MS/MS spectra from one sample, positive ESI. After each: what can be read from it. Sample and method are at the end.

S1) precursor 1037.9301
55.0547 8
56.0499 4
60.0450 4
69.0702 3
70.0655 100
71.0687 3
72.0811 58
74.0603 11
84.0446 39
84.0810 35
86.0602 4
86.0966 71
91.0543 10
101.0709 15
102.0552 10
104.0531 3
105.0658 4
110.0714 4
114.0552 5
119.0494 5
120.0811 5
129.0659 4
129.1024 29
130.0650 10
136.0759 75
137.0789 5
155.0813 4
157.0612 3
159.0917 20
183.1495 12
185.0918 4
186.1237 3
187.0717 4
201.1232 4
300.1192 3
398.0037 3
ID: Small ions: 159.0917 C10H11N2+, 136.0759 C8H10NO+, 130.0650 C9H8N+, 129.1024 C6H13N2O+, 102.0552 C4H8NO2+, 101.0709 C4H9N2O+, 91.0543 C7H7+, 86.0966 C5H12N+, 84.0810 C5H10N+, 84.0446 C4H6NO+, 74.0603 C3H8NO+, 72.0811 C4H10N+, 70.0655 C4H8N+, 55.0547 C4H7+. Possible markers: 159.0917 (tryptophan immonium), 136.0759 (tyrosine immonium), 86.0966 (leucine or isoleucine immonium). It comes off at 250 s.

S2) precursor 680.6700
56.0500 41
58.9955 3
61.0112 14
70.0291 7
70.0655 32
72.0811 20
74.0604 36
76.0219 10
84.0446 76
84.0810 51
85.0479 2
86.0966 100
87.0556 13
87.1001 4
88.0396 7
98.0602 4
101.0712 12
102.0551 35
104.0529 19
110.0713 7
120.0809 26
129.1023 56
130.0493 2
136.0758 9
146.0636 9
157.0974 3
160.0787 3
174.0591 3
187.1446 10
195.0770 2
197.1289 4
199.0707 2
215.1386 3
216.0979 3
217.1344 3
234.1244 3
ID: Small ions: 136.0758 C8H10NO+, 129.1023 C6H13N2O+, 120.0809 C8H10N+, 110.0713 C5H8N3+, 102.0551 C4H8NO2+, 101.0712 C4H9N2O+, 88.0396 C3H6NO2+, 87.0556 C3H7N2O+, 86.0966 C5H12N+, 84.0810 C5H10N+, 84.0446 C4H6NO+, 74.0604 C3H8NO+, 72.0811 C4H10N+, 70.0655 C4H8N+, 70.0291 C3H4NO+, 56.0500 C3H6N+. Possible markers: 120.0809 (phenylalanine immonium), 86.0966 (leucine or isoleucine immonium), 84.0810 (lysine or pipecolate immonium). It comes off at 260 s.

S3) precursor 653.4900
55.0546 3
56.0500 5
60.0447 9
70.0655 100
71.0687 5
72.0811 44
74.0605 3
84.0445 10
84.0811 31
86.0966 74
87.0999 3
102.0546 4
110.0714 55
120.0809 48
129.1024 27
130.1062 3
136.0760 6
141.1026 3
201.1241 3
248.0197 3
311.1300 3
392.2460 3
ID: Small ions: 136.0760 C8H10NO+, 129.1024 C6H13N2O+, 120.0809 C8H10N+, 110.0714 C5H8N3+, 86.0966 C5H12N+, 84.0811 C5H10N+, 84.0445 C4H6NO+, 72.0811 C4H10N+, 70.0655 C4H8N+, 60.0447 C2H6NO+. Possible markers: 120.0809 (phenylalanine immonium), 110.0714 (histidine immonium), 86.0966 (leucine or isoleucine immonium). It comes off at 266 s.

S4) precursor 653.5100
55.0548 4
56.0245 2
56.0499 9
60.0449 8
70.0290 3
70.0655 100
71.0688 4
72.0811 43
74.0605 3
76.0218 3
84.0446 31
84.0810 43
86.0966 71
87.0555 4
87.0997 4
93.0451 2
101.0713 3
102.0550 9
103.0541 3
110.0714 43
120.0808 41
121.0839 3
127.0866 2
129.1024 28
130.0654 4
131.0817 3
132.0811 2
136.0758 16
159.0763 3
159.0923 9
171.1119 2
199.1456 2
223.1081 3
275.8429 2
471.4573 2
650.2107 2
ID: Formula candidates: C37H69N2O7+ (88% of fragment height). Small ions: 159.0923 C10H11N2+, 136.0758 C8H10NO+, 129.1024 C6H13N2O+, 120.0808 C8H10N+, 110.0714 C5H8N3+, 102.0550 C4H8NO2+, 86.0966 C5H12N+, 84.0810 C5H10N+, 84.0446 C4H6NO+, 72.0811 C4H10N+, 70.0655 C4H8N+, 60.0449 C2H6NO+, 56.0499 C3H6N+. Possible markers: 136.0758 (tyrosine immonium), 120.0808 (phenylalanine immonium), 110.0714 (histidine immonium). It comes off at 272 s.

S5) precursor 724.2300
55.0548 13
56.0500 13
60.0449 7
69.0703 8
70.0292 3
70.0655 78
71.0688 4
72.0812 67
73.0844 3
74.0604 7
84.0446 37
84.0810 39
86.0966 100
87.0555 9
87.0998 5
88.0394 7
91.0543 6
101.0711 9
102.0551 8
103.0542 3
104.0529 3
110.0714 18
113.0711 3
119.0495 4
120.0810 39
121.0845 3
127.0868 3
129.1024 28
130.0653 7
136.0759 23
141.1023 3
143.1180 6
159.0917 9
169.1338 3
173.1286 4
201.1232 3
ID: Small ions: 159.0917 C10H11N2+, 143.1180 C7H15N2O+, 136.0759 C8H10NO+, 130.0653 C9H8N+, 129.1024 C6H13N2O+, 120.0810 C8H10N+, 110.0714 C5H8N3+, 102.0551 C4H8NO2+, 101.0711 C4H9N2O+, 91.0543 C7H7+, 88.0394 C3H6NO2+, 87.0555 C3H7N2O+, 86.0966 C5H12N+, 84.0810 C5H10N+, 84.0446 C4H6NO+, 74.0604 C3H8NO+, 72.0812 C4H10N+, 70.0655 C4H8N+, 69.0703 C5H9+, 60.0449 C2H6NO+, 56.0500 C3H6N+, 55.0548 C4H7+. Possible markers: 136.0759 (tyrosine immonium), 120.0810 (phenylalanine immonium), 110.0714 (histidine immonium). It comes off at 278 s.

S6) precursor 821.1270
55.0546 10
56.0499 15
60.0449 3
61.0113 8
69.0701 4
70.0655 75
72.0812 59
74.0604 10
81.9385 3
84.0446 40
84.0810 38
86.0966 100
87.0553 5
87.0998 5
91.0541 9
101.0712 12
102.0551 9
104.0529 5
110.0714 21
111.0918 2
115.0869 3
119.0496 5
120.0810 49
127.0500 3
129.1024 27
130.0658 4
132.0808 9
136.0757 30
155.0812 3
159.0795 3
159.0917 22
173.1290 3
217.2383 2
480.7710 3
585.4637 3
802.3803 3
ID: Small ions: 159.0917 C10H11N2+, 136.0757 C8H10NO+, 132.0808 C9H10N+, 129.1024 C6H13N2O+, 120.0810 C8H10N+, 110.0714 C5H8N3+, 102.0551 C4H8NO2+, 101.0712 C4H9N2O+, 91.0541 C7H7+, 87.0553 C3H7N2O+, 86.0966 C5H12N+, 84.0810 C5H10N+, 84.0446 C4H6NO+, 74.0604 C3H8NO+, 72.0812 C4H10N+, 70.0655 C4H8N+, 56.0499 C3H6N+, 55.0546 C4H7+. Possible markers: 159.0917 (tryptophan immonium), 136.0757 (tyrosine immonium), 120.0810 (phenylalanine immonium). It comes off at 290 s.

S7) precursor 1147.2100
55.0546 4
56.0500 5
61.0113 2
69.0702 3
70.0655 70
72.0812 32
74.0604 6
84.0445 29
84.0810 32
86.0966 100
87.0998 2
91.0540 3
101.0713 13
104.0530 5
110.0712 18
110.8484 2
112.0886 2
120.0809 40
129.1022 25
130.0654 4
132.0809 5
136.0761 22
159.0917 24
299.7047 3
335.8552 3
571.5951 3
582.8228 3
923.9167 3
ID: Small ions: 159.0917 C10H11N2+, 136.0761 C8H10NO+, 132.0809 C9H10N+, 129.1022 C6H13N2O+, 120.0809 C8H10N+, 110.0712 C5H8N3+, 101.0713 C4H9N2O+, 86.0966 C5H12N+, 84.0810 C5H10N+, 84.0445 C4H6NO+, 74.0604 C3H8NO+, 72.0812 C4H10N+, 70.0655 C4H8N+. Possible markers: 159.0917 (tryptophan immonium), 136.0761 (tyrosine immonium), 120.0809 (phenylalanine immonium). It comes off at 292 s.

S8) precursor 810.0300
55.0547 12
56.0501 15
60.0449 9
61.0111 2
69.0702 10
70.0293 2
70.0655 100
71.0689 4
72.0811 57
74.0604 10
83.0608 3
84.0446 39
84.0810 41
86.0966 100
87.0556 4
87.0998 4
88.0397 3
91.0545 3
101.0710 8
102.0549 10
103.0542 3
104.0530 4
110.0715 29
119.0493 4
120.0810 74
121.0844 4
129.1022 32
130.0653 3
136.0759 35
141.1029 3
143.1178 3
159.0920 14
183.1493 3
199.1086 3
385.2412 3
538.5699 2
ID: Small ions: 159.0920 C10H11N2+, 136.0759 C8H10NO+, 129.1022 C6H13N2O+, 120.0810 C8H10N+, 110.0715 C5H8N3+, 102.0549 C4H8NO2+, 101.0710 C4H9N2O+, 86.0966 C5H12N+, 84.0810 C5H10N+, 84.0446 C4H6NO+, 74.0604 C3H8NO+, 72.0811 C4H10N+, 70.0655 C4H8N+, 69.0702 C5H9+, 60.0449 C2H6NO+, 56.0501 C3H6N+, 55.0547 C4H7+. Possible markers: 136.0759 (tyrosine immonium), 120.0810 (phenylalanine immonium), 110.0715 (histidine immonium). It comes off at 321 s.

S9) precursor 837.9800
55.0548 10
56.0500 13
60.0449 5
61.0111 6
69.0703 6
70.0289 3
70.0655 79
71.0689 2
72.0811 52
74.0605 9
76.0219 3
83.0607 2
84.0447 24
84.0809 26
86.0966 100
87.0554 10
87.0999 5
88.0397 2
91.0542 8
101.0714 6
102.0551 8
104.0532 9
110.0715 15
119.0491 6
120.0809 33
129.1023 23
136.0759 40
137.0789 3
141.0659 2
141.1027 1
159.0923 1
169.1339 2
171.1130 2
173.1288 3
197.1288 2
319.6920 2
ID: Small ions: 136.0759 C8H10NO+, 129.1023 C6H13N2O+, 120.0809 C8H10N+, 110.0715 C5H8N3+, 102.0551 C4H8NO2+, 101.0714 C4H9N2O+, 91.0542 C7H7+, 87.0554 C3H7N2O+, 86.0966 C5H12N+, 84.0809 C5H10N+, 84.0447 C4H6NO+, 74.0605 C3H8NO+, 72.0811 C4H10N+, 70.0655 C4H8N+, 69.0703 C5H9+, 56.0500 C3H6N+, 55.0548 C4H7+. Possible markers: 136.0759 (tyrosine immonium), 120.0809 (phenylalanine immonium), 86.0966 (leucine or isoleucine immonium). It comes off at 338 s.

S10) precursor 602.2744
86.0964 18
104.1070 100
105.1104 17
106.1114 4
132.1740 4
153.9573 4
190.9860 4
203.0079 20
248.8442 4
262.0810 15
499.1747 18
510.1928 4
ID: Small ions: 104.1070 C5H14NO+, 86.0964 C5H12N+. Possible markers: 104.1070 (choline), 86.0964 (leucine or isoleucine immonium). It comes off at 377 s.

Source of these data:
Sample origin: Mus musculus
Instrument: Q Exactive
Run details: material: pancreas; method: reverse phase C18, positive ESI, Q Exactive; extract: methanol-water (1:1)
Data set: ABX 3D Mouse Plates 1-16
